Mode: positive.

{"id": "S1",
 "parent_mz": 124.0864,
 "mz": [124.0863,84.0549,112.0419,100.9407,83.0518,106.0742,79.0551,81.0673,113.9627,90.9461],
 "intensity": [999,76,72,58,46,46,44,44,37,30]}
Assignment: Best ion formula, uncertain: C6H10N3+. Observed at 331 s.

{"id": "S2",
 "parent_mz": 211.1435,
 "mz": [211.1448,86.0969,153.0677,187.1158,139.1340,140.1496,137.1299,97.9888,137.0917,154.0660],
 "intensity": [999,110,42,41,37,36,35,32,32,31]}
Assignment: Best ion formula, uncertain: C11H19N2O2+. Observed at 340 s.

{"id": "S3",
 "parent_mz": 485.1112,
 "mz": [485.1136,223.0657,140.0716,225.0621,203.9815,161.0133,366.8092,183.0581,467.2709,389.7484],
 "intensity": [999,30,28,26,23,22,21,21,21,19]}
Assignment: Best ion formula, uncertain: C23H21F3N2NaO3S+. Another ion of the same compound would help confirm this. Observed at 356 s.
Fragment ions: 140.0716 C4H11FNO3+; 485.1136 C23H21F3N2NaO3S+ precursor

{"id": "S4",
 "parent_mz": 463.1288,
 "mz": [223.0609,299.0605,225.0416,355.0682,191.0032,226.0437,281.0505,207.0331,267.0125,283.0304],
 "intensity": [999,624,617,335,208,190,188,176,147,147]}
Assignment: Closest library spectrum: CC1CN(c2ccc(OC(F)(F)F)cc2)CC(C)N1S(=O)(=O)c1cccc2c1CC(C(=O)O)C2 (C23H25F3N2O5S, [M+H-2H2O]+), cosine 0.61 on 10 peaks; too weak to name it. Observed at 357 s.

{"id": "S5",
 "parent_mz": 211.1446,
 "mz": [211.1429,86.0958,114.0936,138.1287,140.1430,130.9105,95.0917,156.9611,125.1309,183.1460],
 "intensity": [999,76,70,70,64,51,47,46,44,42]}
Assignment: Tentatively Cyclo(proline-leucine), CC(C)CC1NC(=O)C2CCCN2C1=O or a related isomer (C11H18N2O2, [M+H]+). Observed at 372 s.

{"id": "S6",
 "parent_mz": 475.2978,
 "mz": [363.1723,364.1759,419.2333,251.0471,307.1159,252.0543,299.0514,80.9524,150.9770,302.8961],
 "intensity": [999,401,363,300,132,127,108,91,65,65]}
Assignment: Best ion formula, uncertain: C28H44O4P+. Class: Organic phosphoric acids and derivatives. Observed at 389 s.
Chance of each structure for C28H43O4P [M+H]+: CC(C)(C)CC(C)(C)c1ccc(OP(=O)(O)Oc2ccc(C(C)(C)CC(C)(C)C)cc2)cc1 38%; bis(4-tert-butylphenyl) 2-ethylhexyl phosphate, CCCCC(CC)COP(=O)(Oc1ccc(C(C)(C)C)cc1)Oc1ccc(C(C)(C)C)cc1 12%; bis(4-octylphenyl) hydrogen phosphate, CCCCCCCCc1ccc(OP(=O)(O)Oc2ccc(CCCCCCCC)cc2)cc1 4%; other 46%
Fragment ions: 363.1723 C20H28O4P+; 419.2333 C24H36O4P+ loss of C4H8

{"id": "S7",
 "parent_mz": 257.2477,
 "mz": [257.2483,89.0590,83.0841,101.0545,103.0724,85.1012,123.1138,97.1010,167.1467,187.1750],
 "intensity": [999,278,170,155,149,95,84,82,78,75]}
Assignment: Ion formula C16H33O2+; adduct and structure open. Observed at 402 s.

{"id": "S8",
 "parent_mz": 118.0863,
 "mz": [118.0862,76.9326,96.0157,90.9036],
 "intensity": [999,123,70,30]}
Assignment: Best ion formula, uncertain: C5H12NO2+. Observed at 424 s.

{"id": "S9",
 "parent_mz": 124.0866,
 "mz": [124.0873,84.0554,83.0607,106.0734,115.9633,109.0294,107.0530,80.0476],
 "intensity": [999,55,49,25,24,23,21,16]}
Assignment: Ion formula C6H10N3+; adduct and structure open. Observed at 425 s.

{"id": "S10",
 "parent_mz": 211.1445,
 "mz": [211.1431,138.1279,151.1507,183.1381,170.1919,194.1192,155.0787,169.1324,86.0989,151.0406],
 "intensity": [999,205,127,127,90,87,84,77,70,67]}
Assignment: Best ion formula, uncertain: C11H19N2O2+. Observed at 434 s.

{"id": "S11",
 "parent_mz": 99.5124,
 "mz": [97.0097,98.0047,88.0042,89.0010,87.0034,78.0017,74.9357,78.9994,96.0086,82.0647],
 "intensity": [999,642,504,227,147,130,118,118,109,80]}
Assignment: Unassigned. Observed at 437 s.

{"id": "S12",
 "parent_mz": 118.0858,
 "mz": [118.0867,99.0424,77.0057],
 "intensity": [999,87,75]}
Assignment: Best ion formula, uncertain: C5H12NO2+. This scan alone may not settle the call. Observed at 444 s.

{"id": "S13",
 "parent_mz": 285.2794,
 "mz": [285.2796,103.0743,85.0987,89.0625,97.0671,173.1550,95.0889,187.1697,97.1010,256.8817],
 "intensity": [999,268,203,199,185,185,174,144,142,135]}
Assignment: Ion formula C18H37O2+; adduct and structure open. Observed at 445 s.

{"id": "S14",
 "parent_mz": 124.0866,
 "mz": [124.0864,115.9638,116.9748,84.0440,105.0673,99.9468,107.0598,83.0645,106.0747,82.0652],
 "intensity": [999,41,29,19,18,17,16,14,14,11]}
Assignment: Likely formula C6H9N3 ([M+H]+, ion C6H10N3+). Observed at 451 s.

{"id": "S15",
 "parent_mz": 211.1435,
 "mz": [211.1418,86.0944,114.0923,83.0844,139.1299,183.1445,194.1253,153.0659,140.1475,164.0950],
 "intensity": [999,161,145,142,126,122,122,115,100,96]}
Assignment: Ion formula C11H19N2O2+; adduct and structure open. Observed at 464 s.

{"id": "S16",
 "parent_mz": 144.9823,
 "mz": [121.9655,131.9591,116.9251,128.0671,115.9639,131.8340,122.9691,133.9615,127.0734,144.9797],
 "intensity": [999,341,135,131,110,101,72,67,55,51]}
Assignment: Best ion formula, uncertain: C5H2N2NaS+. This scan alone may not settle the call. Much of the strong signal is not assigned to this ion. Observed at 468 s.

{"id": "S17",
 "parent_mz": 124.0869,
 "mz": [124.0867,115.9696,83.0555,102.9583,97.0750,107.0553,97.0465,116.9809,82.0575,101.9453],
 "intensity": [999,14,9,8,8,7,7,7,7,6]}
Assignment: Best ion formula, uncertain: C6H10N3+. Observed at 480 s.

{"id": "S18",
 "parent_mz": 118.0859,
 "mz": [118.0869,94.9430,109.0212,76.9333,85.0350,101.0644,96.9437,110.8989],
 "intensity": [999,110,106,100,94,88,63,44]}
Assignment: Best ion formula, uncertain: C5H12NO2+. Observed at 481 s.

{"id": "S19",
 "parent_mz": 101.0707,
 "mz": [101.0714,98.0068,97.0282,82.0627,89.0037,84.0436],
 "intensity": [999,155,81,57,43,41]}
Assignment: Likely formula C4H8N2O ([M+H]+, ion C4H9N2O+). Observed at 494 s.

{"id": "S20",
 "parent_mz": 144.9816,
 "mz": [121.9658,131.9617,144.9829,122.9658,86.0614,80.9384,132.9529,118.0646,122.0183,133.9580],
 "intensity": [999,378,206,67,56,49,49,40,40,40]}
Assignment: Reads as inorganic or metal-containing ion. Observed at 497 s.

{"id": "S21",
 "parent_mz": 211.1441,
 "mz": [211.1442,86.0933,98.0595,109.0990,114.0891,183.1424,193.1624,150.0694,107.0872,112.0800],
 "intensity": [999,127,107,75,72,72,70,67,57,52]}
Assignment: Best ion formula, uncertain: C11H19N2O2+. Observed at 498 s.

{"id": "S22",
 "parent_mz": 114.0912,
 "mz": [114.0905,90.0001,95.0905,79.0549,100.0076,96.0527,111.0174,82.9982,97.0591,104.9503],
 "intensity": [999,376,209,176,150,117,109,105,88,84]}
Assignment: Best ion formula, uncertain: C6H12NO+. Observed at 508 s.

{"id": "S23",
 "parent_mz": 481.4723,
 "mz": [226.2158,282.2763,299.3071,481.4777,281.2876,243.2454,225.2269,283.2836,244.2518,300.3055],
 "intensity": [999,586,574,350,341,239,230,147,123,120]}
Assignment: Candidate ion formulas, none certain: C30H61N2O2+ (score 0.68, explains 41%). The first would be C30H60N2O2 as [M+H]+. Under C30H61N2O2+: peaks explained: 299.3071 C18H39N2O+, 282.2763 C18H36NO+, 226.2158 C14H28NO+. Observed at 516 s.

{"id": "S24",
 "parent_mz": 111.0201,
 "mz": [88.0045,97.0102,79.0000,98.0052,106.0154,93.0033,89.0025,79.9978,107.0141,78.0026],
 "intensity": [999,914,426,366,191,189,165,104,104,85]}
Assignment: Best ion formula, uncertain: C2H8O3P+. This scan alone may not settle the call. Much of the strong signal is not assigned to this ion. Observed at 521 s.

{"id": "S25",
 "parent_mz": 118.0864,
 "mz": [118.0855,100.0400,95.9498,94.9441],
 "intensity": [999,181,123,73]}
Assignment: Best ion formula, uncertain: C5H12NO2+. Observed at 522 s.

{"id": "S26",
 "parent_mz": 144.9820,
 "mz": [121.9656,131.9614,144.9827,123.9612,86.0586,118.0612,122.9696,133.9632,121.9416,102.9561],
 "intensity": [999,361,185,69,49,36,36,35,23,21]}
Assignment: Reads as inorganic or metal-containing ion. Observed at 529 s.

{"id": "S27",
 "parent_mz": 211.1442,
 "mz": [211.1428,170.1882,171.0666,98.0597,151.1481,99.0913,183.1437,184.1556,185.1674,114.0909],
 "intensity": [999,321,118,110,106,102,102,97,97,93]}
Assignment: Best ion formula, uncertain: C11H19N2O2+. Observed at 531 s.

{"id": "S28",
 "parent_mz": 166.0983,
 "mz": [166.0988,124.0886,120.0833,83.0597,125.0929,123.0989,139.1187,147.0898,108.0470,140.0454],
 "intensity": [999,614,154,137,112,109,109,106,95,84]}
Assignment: Precursor loses C2H2O to 124.0886. By mass alone: 83.0597 C4H7N2+. Candidate ion formulas, none certain: C8H12N3O+ (score 0.26, explains 31%). Observed at 532 s.

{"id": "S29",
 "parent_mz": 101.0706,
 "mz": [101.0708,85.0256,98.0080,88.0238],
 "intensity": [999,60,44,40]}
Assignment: Best ion formula, uncertain: C4H9N2O+. Observed at 533 s.

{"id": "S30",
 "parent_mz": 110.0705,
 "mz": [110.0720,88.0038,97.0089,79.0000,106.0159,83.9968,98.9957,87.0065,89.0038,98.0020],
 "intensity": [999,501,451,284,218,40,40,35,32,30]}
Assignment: Likely formula C5H7N3 ([M+H]+, ion C5H8N3+). Observed at 537 s.

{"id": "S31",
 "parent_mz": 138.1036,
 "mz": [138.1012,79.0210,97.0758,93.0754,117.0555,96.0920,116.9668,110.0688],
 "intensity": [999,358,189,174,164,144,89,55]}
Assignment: Best ion formula, uncertain: C7H12N3+. This scan alone may not settle the call. Observed at 538 s.

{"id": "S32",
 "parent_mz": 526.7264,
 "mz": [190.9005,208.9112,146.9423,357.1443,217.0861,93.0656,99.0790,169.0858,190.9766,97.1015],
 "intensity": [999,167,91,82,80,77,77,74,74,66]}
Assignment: Reads as inorganic or metal-containing ion. This scan alone may not settle the call. Observed at 542 s.

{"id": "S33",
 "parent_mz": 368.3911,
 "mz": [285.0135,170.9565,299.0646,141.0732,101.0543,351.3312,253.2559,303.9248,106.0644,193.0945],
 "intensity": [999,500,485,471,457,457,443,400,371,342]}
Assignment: By mass alone: 106.0644 C7H8N+. Observed at 548 s.

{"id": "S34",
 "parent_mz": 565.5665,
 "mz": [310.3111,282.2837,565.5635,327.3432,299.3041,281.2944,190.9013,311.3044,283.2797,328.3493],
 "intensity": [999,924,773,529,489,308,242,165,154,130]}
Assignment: Likely formula C36H72N2O2 ([M+H]+, ion C36H73N2O2+). Observed at 549 s.

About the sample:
Mass spectrometer: maXis
Method: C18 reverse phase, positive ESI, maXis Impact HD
Run type: blank
Project: HMP cultures full set
